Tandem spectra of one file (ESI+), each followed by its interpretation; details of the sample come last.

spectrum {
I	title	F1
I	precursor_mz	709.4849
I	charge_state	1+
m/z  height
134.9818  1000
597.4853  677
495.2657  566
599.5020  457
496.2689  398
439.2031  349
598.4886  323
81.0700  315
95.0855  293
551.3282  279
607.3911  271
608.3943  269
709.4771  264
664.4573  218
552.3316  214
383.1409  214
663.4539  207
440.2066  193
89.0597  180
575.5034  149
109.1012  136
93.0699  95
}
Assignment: Best ion formula, uncertain: C40H70O8P+. A better scan would help confirm this. Observed at 347 s.

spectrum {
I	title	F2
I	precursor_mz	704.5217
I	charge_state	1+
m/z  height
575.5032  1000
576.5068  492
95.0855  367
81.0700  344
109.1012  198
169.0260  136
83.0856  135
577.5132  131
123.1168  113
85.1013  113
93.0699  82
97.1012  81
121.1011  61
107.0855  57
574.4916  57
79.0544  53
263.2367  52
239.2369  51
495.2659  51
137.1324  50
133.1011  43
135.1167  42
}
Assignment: C38H75NO8P+; most likely C38H71O8P as [M+NH4]+. No structure assigned. Estimated probability 0.97. Observed at 346 s.
Fragment ions: 575.5032: C37H67O4+; 263.2367: C18H31O+; 239.2369: C16H31O+; 169.0260: C4H10O5P+; 137.1324: C10H17+; 135.1167: C10H15+; 133.1011: C10H13+; 123.1168: C9H15+; 121.1011: C9H13+; 109.1012: C8H13+; 107.0855: C8H11+; 97.1012: C7H13+; 95.0855: C7H11+; 93.0699: C7H9+; 85.1013: C6H13+; 83.0856: C6H11+; 81.0700: C6H9+; 79.0544: C6H7+
Ranked candidates for C38H71O8P [M+NH4]+: 30% CCCCCC=CCC=CCCCCCCCC(=O)OC(COC(=O)CCCCCCCCCCCCCCC)COP(=O)(O)OC; 4% CCCCCC=CCC=CCCCCCCCC(=O)OCC(COP(=O)(O)OC)OC(=O)CCCCCCCCCCCCCCC (in silico); 66% not listed

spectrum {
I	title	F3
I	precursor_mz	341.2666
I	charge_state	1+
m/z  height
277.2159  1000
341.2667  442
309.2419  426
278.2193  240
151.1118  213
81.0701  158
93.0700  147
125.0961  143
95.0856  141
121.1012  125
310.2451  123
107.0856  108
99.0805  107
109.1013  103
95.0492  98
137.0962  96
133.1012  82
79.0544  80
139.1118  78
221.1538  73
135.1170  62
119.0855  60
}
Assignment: Composition C18H38NaO4+; not identified further. This ion alone may not settle the call. Observed at 331 s.

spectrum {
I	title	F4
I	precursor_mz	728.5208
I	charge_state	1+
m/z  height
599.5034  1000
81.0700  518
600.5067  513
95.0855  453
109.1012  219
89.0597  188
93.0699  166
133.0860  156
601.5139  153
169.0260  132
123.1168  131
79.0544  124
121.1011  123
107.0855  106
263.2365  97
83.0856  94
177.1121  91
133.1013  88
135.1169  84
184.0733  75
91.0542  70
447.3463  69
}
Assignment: Best ion formula, uncertain: C40H75NO8P+. Estimated probability 0.79. Observed at 337 s.
Fragment ions: 599.5034: C39H67O4+; 447.3463: C28H47O4+; 263.2365: C18H31O+; 184.0733: C5H15NO4P+; 169.0260: C4H10O5P+; 135.1169: C10H15+; 133.1013: C10H13+; 123.1168: C9H15+; 121.1011: C9H13+; 109.1012: C8H13+; 107.0855: C8H11+; 95.0855: C7H11+; 93.0699: C7H9+; 91.0542: C7H7+; 83.0856: C6H11+; 81.0700: C6H9+; 79.0544: C6H7+

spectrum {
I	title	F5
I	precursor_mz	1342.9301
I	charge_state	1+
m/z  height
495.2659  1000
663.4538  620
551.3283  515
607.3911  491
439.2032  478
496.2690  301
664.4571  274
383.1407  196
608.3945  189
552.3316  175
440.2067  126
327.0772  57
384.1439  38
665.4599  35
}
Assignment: Best ion formula, uncertain: C84H130NO8P2+. This ion alone may not settle the call. Much of the strong signal is not assigned to this ion. Observed at 351 s.

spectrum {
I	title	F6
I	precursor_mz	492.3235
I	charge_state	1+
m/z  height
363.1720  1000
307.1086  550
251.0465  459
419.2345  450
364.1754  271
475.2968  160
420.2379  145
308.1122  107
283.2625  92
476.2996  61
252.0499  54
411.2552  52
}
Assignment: [M+NH4]+ of C28H43O4P; best candidate, uncertain: bis(2,4-ditert-butylphenyl) hydrogen phosphate, CC(C)(C)c1ccc(OP(=O)(O)Oc2ccc(C(C)(C)C)cc2C(C)(C)C)c(C(C)(C)C)c1. Estimated probability 0.63. Observed at 348 s.
Fragment ions: 475.2968: C28H44O4P+; 419.2345: C24H36O4P+; 363.1720: C20H28O4P+; 307.1086: C16H20O4P+; 251.0465: C12H12O4P+
Ranked candidates for C28H43O4P [M+NH4]+: 63% bis(2,4-ditert-butylphenyl) hydrogen phosphate, CC(C)(C)c1ccc(OP(=O)(O)Oc2ccc(C(C)(C)C)cc2C(C)(C)C)c(C(C)(C)C)c1; 4% bis(2,6-ditert-butylphenyl) hydrogen phosphate, CC(C)(C)c1cccc(C(C)(C)C)c1OP(=O)(O)Oc1c(C(C)(C)C)cccc1C(C)(C)C; 3% bis(3,5-ditert-butylphenyl) hydrogen phosphate, CC(C)(C)c1cc(OP(=O)(O)Oc2cc(C(C)(C)C)cc(C(C)(C)C)c2)cc(C(C)(C)C)c1; 30% not listed

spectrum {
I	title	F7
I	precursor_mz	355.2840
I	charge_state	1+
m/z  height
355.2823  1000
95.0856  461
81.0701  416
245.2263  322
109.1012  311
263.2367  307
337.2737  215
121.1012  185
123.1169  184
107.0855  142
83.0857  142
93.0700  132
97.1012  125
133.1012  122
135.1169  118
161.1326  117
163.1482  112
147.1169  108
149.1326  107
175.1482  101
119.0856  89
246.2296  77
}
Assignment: C21H39O4+; most likely C21H38O4 as [M+H]+. No structure assigned. Estimated probability 0.95. Observed at 332 s.
Fragment ions: 355.2823: C21H39O4+ precursor; 337.2737: C21H37O3+; 263.2367: C18H31O+; 245.2263: C18H29+; 175.1482: C13H19+; 163.1482: C12H19+; 161.1326: C12H17+; 149.1326: C11H17+; 147.1169: C11H15+; 135.1169: C10H15+; 133.1012: C10H13+; 123.1169: C9H15+; 121.1012: C9H13+; 119.0856: C9H11+; 109.1012: C8H13+; 107.0855: C8H11+; 97.1012: C7H13+; 95.0856: C7H11+; 93.0700: C7H9+; 83.0857: C6H11+; 81.0701: C6H9+

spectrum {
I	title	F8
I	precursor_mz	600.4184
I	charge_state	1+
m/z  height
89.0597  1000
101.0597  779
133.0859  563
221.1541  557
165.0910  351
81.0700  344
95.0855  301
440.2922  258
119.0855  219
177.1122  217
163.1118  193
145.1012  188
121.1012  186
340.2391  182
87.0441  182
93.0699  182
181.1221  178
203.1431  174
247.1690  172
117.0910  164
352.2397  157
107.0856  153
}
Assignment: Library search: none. Formula: undetermined. Low-mass fragments fit 163.1118 C11H15O+, 145.1012 C11H13+, 133.0859 C6H13O3+, 121.1012 C9H13+, 119.0855 C9H11+, 117.0910 C6H13O2+, 107.0856 C8H11+, 101.0597 C5H9O2+, 95.0855 C7H11+, 93.0699 C7H9+, 89.0597 C4H9O2+, 87.0441 C4H7O2+, 81.0700 C6H9+. Often a marker: 133.0859 (polyethylene glycol unit), 89.0597 (polyethylene glycol unit); isomers are possible. Observed at 348 s.

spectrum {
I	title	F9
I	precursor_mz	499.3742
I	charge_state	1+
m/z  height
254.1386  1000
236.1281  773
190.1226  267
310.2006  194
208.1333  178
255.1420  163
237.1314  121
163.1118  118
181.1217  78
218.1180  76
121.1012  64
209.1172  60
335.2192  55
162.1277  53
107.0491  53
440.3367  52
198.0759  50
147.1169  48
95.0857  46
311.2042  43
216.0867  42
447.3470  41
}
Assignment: Best ion formula, uncertain: C27H51N2O6+. Estimated probability 0.61. Observed at 341 s.
Fragment ions: 440.3367: C25H46NO5+; 335.2192: C15H31N2O6+; 310.2006: C17H28NO4+; 254.1386: C13H20NO4+; 236.1281: C13H18NO3+; 218.1180: C13H16NO2+; 216.0867: C9H14NO5+; 209.1172: C12H17O3+; 208.1333: C12H18NO2+; 198.0759: C9H12NO4+; 190.1226: C12H16NO+; 181.1217: C11H17O2+; 163.1118: C11H15O+; 162.1277: C11H16N+; 147.1169: C11H15+; 121.1012: C9H13+; 107.0491: C7H7O+; 95.0857: C7H11+

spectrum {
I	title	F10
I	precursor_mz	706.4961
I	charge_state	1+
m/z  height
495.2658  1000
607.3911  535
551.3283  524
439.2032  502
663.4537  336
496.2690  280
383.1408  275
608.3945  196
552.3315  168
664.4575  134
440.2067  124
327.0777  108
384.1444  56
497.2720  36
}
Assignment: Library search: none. Tentative formulas, best first: C37H74NO7P2+ (90% of fragment height). Observed at 353 s.

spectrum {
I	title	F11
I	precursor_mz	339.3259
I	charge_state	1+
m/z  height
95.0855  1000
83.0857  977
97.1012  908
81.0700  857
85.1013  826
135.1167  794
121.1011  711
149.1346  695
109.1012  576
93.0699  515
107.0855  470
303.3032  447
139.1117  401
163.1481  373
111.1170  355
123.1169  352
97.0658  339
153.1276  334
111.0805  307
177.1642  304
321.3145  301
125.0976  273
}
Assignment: A weak lead: FA 18:1 ester of butanol, C22H42O2, [M+H]+. Estimated probability 0.65. Observed at 349 s.
Fragment ions: 321.3145: C22H41O+; 303.3032: C22H39+; 177.1642: C13H21+; 163.1481: C12H19+; 153.1276: C10H17O+; 139.1117: C9H15O+; 135.1167: C10H15+; 123.1169: C9H15+; 121.1011: C9H13+; 111.1170: C8H15+; 111.0805: C7H11O+; 109.1012: C8H13+; 107.0855: C8H11+; 97.1012: C7H13+; 97.0658: C6H9O+; 95.0855: C7H11+; 93.0699: C7H9+; 85.1013: C6H13+; 83.0857: C6H11+; 81.0700: C6H9+

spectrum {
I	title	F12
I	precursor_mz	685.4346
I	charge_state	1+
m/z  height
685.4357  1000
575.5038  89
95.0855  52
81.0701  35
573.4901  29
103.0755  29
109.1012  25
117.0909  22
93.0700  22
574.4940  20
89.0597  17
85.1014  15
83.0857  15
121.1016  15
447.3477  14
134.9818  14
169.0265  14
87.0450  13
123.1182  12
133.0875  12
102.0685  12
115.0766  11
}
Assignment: Composition C42H63NaO4P+; not identified further. This ion alone may not settle the call. Observed at 355 s.

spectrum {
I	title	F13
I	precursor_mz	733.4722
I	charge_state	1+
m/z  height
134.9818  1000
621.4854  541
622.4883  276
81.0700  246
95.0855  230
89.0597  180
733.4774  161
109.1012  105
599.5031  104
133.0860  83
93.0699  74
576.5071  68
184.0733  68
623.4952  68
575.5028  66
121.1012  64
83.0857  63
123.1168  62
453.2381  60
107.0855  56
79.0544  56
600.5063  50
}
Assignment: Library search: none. Formula: undetermined. Low-mass fragments fit 133.0860 C6H13O3+, 123.1168 C9H15+, 121.1012 C9H13+, 109.1012 C8H13+, 107.0855 C8H11+, 95.0855 C7H11+, 93.0699 C7H9+, 89.0597 C4H9O2+, 83.0857 C6H11+, 81.0700 C6H9+, 79.0544 C6H7+. Often a marker: 89.0597 (polyethylene glycol unit); isomers are possible. Observed at 347 s.

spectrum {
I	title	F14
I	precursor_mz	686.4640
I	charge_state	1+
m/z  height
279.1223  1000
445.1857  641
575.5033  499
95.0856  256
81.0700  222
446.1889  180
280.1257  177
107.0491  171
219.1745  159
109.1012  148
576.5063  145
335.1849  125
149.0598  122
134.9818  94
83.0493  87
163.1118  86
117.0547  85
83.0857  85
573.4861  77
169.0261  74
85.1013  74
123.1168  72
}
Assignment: C40H64NO8+; most likely C40H60O8 as [M+NH4]+. No structure assigned. Likely class: Benzene and substituted derivatives. A better scan would help confirm this. Estimated probability 0.85. Observed at 346 s.
Fragment ions: 445.1857: C24H29O8+; 335.1849: C19H27O5+; 279.1223: C15H19O5+; 219.1745: C15H23O+; 163.1118: C11H15O+; 149.0598: C9H9O2+; 123.1168: C9H15+; 117.0547: C5H9O3+; 109.1012: C8H13+; 107.0491: C7H7O+; 95.0856: C7H11+; 85.1013: C6H13+; 83.0857: C6H11+; 83.0493: C5H7O+; 81.0700: C6H9+

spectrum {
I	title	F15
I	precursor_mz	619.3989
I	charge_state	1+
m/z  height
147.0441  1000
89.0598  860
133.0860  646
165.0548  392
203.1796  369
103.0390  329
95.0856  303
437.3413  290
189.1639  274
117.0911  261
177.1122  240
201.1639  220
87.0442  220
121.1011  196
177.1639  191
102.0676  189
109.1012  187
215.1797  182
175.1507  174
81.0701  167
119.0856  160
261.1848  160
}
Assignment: Best ion formula, uncertain: C39H55O6+. Estimated probability 0.58. Observed at 330 s.
Fragment ions: 437.3413: C30H45O2+; 261.1848: C17H25O2+; 215.1797: C16H23+; 203.1796: C15H23+; 201.1639: C15H21+; 189.1639: C14H21+; 177.1639: C13H21+; 165.0548: C9H9O3+; 147.0441: C9H7O2+; 121.1011: C9H13+; 119.0856: C9H11+; 117.0911: C6H13O2+; 109.1012: C8H13+; 103.0390: C4H7O3+; 95.0856: C7H11+; 87.0442: C4H7O2+; 81.0701: C6H9+
Ranked candidates for C39H54O6 [M+H]+: 15% 3-O-cis-Coumaroylmaslinic acid, CC1(C)CCC2(C(=O)O)CCC3(C)C(=CCC4C5(C)CC(O)C(OC(=O)C=Cc6ccc(O)cc6)C(C)(C)C5CCC43C)C2C1; 4% 3-O-E-p-coumaroyl alphitolic acid, C=C(C)C1CCC2(C(=O)O)CCC3(C)C(CCC4C5(C)CC(O)C(OC(=O)C=Cc6ccc(O)cc6)C(C)(C)C5CCC43C)C12; 81% not listed

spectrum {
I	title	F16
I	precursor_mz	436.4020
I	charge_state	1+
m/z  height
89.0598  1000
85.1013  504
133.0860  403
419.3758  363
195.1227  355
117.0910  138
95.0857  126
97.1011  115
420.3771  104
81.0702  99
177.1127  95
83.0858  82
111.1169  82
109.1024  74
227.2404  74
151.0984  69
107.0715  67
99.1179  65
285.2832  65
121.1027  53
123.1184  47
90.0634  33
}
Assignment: C24H54NO5+; most likely C24H50O5 as [M+NH4]+. No structure assigned. Estimated probability 0.79. Observed at 358 s.
Fragment ions: 195.1227: C8H19O5+; 117.0910: C6H13O2+; 111.1169: C8H15+; 97.1011: C7H13+; 95.0857: C7H11+; 85.1013: C6H13+; 83.0858: C6H11+; 81.0702: C6H9+
Ranked candidates for C24H50O5 [M+NH4]+: 50% 2-[2-[2-(2-hexadecoxyethoxy)ethoxy]ethoxy]ethanol, CCCCCCCCCCCCCCCCOCCOCCOCCOCCO; 50% not listed

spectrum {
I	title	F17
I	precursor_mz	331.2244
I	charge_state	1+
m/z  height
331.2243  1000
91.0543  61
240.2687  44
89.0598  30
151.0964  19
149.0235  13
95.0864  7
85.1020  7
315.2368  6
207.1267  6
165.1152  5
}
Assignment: A weak lead: FA 18:3;O methyl ester, C19H32O3, [M+Na]+. This ion alone may not settle the call. Estimated probability 0.60. Observed at 334 s.
Fragment ions: 331.2243: C19H32NaO3+ precursor; 95.0864: C7H11+; 91.0543: C7H7+; 85.1020: C6H13+

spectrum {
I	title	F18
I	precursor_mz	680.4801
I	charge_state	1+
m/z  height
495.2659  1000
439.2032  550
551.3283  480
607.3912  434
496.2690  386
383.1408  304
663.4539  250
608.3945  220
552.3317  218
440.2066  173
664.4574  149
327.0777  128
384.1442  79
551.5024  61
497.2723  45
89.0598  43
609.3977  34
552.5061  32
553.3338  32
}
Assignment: [M+NH4]+ of C42H63O4P, probably Tris(2,4-di-tert-butylphenyl)phosphate, CC(C)(C)c1ccc(OP(=O)(Oc2ccc(C(C)(C)C)cc2C(C)(C)C)Oc2ccc(C(C)(C)C)cc2C(C)(C)C)c(C(C)(C)C)c1. Likely class: Organic phosphoric acids and derivatives. Estimated probability 0.85. Observed at 348 s.
Fragment ions: 663.4539: C42H64O4P+; 607.3912: C38H56O4P+; 551.3283: C34H48O4P+; 495.2659: C30H40O4P+; 439.2032: C26H32O4P+; 383.1408: C22H24O4P+; 327.0777: C18H16O4P+
Ranked candidates for C42H63O4P [M+NH4]+: 85% Tris(2,4-di-tert-butylphenyl)phosphate, CC(C)(C)c1ccc(OP(=O)(Oc2ccc(C(C)(C)C)cc2C(C)(C)C)Oc2ccc(C(C)(C)C)cc2C(C)(C)C)c(C(C)(C)C)c1; 15% not listed

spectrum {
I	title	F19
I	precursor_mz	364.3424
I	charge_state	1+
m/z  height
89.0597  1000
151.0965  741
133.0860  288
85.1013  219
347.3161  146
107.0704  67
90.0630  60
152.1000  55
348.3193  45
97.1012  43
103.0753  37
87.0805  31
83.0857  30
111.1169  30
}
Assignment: [M+NH4]+ of C20H42O4; a weak lead is 2-[2-(2-tetradecoxyethoxy)ethoxy]ethanol, CCCCCCCCCCCCCCOCCOCCOCCO or something close to it. Likely class: Organooxygen compounds. Estimated probability 0.61. Observed at 344 s.
Fragment ions: 347.3161: C20H43O4+; 151.0965: C6H15O4+; 107.0704: C4H11O3+; 97.1012: C7H13+; 85.1013: C6H13+
Ranked candidates for C20H42O4 [M+NH4]+: 61% 2-[2-(2-tetradecoxyethoxy)ethoxy]ethanol, CCCCCCCCCCCCCCOCCOCCOCCO; 39% not listed

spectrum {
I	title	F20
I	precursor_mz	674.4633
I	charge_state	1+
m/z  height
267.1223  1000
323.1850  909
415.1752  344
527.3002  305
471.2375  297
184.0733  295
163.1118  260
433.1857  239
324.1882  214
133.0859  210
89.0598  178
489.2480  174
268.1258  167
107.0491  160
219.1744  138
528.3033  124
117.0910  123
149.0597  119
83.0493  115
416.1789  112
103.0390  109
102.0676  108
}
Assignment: [M+NH4]+ of C39H60O8, probably CC(C)(C)c1cc(CCC(=O)OCC(CO)(CO)COC(=O)CCc2cc(C(C)(C)C)c(O)c(C(C)(C)C)c2)cc(C(C)(C)C)c1O. Likely class: Benzene and substituted derivatives. Estimated probability 0.73. Observed at 337 s.
Fragment ions: 489.2480: C27H37O8+; 433.1857: C23H29O8+; 323.1850: C18H27O5+; 267.1223: C14H19O5+; 219.1744: C15H23O+; 184.0733: C9H12O4+•; 163.1118: C11H15O+; 149.0597: C9H9O2+; 117.0910: C6H13O2+; 107.0491: C7H7O+ hydroxybenzyl; 103.0390: C4H7O3+; 83.0493: C5H7O+
Ranked candidates for C39H60O8 [M+NH4]+: 73% CC(C)(C)c1cc(CCC(=O)OCC(CO)(CO)COC(=O)CCc2cc(C(C)(C)C)c(O)c(C(C)(C)C)c2)cc(C(C)(C)C)c1O; 27% not listed

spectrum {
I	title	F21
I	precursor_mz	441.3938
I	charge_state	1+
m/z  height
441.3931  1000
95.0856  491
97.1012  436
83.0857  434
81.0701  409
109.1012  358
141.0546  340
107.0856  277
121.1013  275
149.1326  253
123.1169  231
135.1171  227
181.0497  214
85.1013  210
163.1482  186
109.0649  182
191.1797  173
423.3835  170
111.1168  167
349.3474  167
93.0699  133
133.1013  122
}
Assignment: A weak lead: MG 24:1, C27H52O4, [M+H]+. Estimated probability 0.58. Observed at 352 s.
Fragment ions: 441.3931: C27H53O4+ precursor; 423.3835: C27H51O3+; 349.3474: C24H45O+; 191.1797: C14H23+; 163.1482: C12H19+; 149.1326: C11H17+; 141.0546: C7H9O3+; 135.1171: C10H15+; 133.1013: C10H13+; 123.1169: C9H15+; 121.1013: C9H13+; 111.1168: C8H15+; 109.1012: C8H13+; 109.0649: C7H9O+; 107.0856: C8H11+; 97.1012: C7H13+; 95.0856: C7H11+; 93.0699: C7H9+; 85.1013: C6H13+; 83.0857: C6H11+; 81.0701: C6H9+

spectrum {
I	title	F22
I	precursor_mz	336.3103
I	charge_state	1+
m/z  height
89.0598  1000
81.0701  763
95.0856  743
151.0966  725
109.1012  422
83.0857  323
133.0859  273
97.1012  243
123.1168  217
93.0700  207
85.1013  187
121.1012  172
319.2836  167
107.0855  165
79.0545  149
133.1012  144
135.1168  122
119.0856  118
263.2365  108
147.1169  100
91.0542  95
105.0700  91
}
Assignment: [M+NH4]+ of C18H38O4; probably Triethylene Glycol Monododecyl Ether, CCCCCCCCCCCCOCCOCCOCCO or a near isomer. Estimated probability 0.77. Observed at 331 s.
Fragment ions: 319.2836: C18H39O4+; 151.0966: C6H15O4+; 147.1169: C11H15+; 135.1168: C10H15+; 133.1012: C10H13+; 123.1168: C9H15+; 121.1012: C9H13+; 119.0856: C9H11+; 109.1012: C8H13+; 107.0855: C8H11+; 105.0700: C8H9+; 97.1012: C7H13+; 95.0856: C7H11+; 93.0700: C7H9+; 91.0542: C7H7+; 85.1013: C6H13+; 83.0857: C6H11+; 81.0701: C6H9+; 79.0545: C6H7+
Ranked candidates for C18H38O4 [M+NH4]+: 77% Triethylene Glycol Monododecyl Ether, CCCCCCCCCCCCOCCOCCOCCO; 3% 2-[2-[2-(3-methylundecoxy)ethoxy]ethoxy]ethanol, CCCCCCCCC(C)CCOCCOCCOCCO; 20% not listed

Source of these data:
Organism: Zea mays with Bacillus subtilis
Acquired on: Q-Exactive
Preparation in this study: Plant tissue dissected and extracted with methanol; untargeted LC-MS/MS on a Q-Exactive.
Material: corn plant tissue
Treatment: Bacillus subtilis inoculation
Extract: methanol
Title: Corn-Bacillus Interaction V
